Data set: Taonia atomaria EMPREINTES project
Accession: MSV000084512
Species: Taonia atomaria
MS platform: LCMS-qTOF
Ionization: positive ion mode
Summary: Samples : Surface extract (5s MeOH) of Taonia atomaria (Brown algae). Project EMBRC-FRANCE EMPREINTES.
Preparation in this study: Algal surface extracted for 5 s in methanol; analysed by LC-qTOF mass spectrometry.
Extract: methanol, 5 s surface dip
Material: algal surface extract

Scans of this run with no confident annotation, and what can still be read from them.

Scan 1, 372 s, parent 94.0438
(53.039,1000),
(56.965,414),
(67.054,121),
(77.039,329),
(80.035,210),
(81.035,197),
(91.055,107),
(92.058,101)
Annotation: Unassigned.

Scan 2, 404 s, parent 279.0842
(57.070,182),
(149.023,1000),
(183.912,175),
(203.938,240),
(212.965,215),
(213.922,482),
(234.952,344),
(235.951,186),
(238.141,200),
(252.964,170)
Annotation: By mass alone: 57.070 C4H9+.

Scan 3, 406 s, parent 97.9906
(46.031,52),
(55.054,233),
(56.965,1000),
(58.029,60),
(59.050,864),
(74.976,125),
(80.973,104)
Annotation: Unknown.

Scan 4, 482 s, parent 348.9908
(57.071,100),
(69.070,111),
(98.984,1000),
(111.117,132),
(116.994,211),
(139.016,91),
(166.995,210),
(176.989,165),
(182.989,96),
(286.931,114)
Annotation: By mass alone: 111.117 C8H15+, 69.070 C5H9+, 57.071 C4H9+.

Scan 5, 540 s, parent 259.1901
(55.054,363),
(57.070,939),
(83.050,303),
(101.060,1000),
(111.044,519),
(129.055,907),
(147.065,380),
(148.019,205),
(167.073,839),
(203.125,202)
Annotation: Best ion formula, uncertain: C14H27O4+.
Peaks: 55.054 C4H7+; 57.070 C4H9+; 83.050 C5H7O+; 101.060 C5H9O2+; 111.044 C6H7O2+; 129.055 C6H9O3+; 147.065 C6H11O4+

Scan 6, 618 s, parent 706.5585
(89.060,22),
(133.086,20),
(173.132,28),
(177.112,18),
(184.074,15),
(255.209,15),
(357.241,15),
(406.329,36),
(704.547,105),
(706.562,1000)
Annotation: Best ion formula, uncertain: C42H76NO7+.
Peaks: 173.132 C13H17+; 357.241 C23H33O3+; 706.562 precursor

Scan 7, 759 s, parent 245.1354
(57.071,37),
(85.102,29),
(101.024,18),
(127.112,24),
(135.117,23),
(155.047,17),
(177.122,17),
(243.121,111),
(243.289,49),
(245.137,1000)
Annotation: By mass alone: 135.117 C10H15+, 85.102 C6H13+, 57.071 C4H9+.

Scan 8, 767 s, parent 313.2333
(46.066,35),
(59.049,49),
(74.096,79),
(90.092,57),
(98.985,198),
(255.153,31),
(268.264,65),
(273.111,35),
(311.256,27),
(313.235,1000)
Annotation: By mass alone: 90.092 C4H12NO+, 74.096 C4H12N+, 59.049 C3H7O+, 46.066 C2H8N+.

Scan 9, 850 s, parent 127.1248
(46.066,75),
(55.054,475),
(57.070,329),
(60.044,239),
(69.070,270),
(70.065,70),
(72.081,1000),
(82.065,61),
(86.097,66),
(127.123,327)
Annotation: Likely formula C7H14N2 ([M+H]+, ion C7H15N2+).
Peaks: 46.066 C2H8N+ loss of C5H7N; 55.054 C4H7+ loss of C3H8N2; 57.070 C4H9+ loss of C3H6N2; 69.070 C5H9+ loss of C2H6N2; 70.065 C4H8N+ loss of C3H7N; 72.081 C4H10N+ loss of C3H5N; 82.065 C5H8N+ loss of C2H7N; 86.097 C5H12N+ loss of C2H3N; 127.123 precursor

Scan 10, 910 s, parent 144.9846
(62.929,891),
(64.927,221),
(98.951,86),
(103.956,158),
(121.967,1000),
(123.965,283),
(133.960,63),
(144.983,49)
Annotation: Reads as inorganic or metal-containing ion.
